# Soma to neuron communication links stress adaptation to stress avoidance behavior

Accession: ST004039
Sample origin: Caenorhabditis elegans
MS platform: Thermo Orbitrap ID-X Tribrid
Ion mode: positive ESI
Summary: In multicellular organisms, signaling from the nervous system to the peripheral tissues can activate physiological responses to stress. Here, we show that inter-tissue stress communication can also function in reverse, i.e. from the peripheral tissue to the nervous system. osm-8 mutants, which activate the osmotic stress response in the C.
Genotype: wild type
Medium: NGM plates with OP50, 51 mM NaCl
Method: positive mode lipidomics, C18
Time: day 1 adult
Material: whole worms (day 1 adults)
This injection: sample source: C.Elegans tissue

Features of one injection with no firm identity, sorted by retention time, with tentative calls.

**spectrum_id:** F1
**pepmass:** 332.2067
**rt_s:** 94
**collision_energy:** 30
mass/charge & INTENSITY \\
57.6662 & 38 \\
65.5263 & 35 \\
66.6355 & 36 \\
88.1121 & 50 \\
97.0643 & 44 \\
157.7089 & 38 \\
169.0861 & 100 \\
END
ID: Ion formula probably C16H30NO6+. A better scan would help confirm this. The spectrum may be mixed.
Assigned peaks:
  88.1121: C5H14N+
  97.0643: C6H9O+
  169.0861: C9H13O3+

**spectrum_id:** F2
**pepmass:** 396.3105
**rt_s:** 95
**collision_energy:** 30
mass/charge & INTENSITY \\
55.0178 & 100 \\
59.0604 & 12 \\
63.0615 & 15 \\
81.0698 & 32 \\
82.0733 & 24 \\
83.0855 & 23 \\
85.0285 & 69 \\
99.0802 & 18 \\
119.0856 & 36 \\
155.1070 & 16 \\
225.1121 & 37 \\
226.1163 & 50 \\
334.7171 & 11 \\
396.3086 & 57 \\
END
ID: Ion formula probably C23H42NO4+. The spectrum may be mixed.
Assigned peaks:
  55.0178: C3H3O+
  81.0698: C6H9+
  83.0855: C6H11+
  85.0285: C4H5O2+
  99.0802: C6H11O+
  119.0856: C9H11+
  155.1070: C9H15O2+
  225.1121: C12H17O4+
  396.3086: precursor

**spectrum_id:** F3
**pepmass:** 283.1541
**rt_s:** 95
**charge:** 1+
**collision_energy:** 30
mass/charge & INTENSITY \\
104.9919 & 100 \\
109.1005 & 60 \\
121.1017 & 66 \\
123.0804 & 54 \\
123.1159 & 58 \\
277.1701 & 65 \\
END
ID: Ion formula probably C15H23O5+. A better scan would help confirm this. The spectrum may be mixed.
Assigned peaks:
  109.1005: C8H13+
  121.1017: C9H13+
  123.0804: C8H11O+
  123.1159: C9H15+

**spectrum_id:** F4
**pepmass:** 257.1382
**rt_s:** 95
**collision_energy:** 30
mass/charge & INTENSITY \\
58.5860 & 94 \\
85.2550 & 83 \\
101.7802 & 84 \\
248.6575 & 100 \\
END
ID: Ion formula C13H21O5+; adduct and structure open. This ion alone may not settle the call. Some main peaks are unassigned, so the spectrum may be mixed. The spectrum may be mixed.

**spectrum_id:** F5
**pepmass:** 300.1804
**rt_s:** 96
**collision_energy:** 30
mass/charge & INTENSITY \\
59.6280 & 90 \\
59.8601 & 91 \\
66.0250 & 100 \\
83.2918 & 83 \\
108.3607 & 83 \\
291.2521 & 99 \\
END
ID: Ion formula probably C15H26NO5+. A better scan would help confirm this. Some main peaks are unassigned, so the spectrum may be mixed. The spectrum may be mixed.

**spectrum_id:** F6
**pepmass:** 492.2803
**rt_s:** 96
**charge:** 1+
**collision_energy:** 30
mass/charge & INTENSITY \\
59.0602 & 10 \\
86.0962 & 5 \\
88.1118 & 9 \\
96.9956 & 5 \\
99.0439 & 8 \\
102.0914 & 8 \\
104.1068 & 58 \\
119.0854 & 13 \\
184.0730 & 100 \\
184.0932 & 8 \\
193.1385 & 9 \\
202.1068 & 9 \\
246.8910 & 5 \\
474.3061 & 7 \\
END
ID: By mass alone: 119.0854 C9H11+, 104.1068 C5H14NO+, 102.0914 C5H12NO+, 99.0439 C5H7O2+, 88.1118 C5H14N+, 86.0962 C5H12N+, 59.0602 C2H7N2+. Often a marker: 104.1068 (choline); isomers are possible. No formula scored well. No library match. The spectrum may be mixed.

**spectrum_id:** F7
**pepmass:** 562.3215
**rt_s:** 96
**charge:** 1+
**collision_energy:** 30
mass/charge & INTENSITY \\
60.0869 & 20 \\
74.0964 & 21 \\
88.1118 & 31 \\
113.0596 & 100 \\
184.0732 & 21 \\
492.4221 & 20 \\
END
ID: By mass alone: 113.0596 C6H9O2+, 88.1118 C5H14N+, 74.0964 C4H12N+. No formula scored well. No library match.

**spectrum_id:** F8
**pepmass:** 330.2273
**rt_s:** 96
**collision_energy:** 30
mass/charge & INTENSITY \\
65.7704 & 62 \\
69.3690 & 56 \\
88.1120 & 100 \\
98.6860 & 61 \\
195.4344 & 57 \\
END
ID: Ion formula C17H32NO5+; adduct and structure open. A better scan would help confirm this. Some main peaks are unassigned, so the spectrum may be mixed. The spectrum may be mixed.
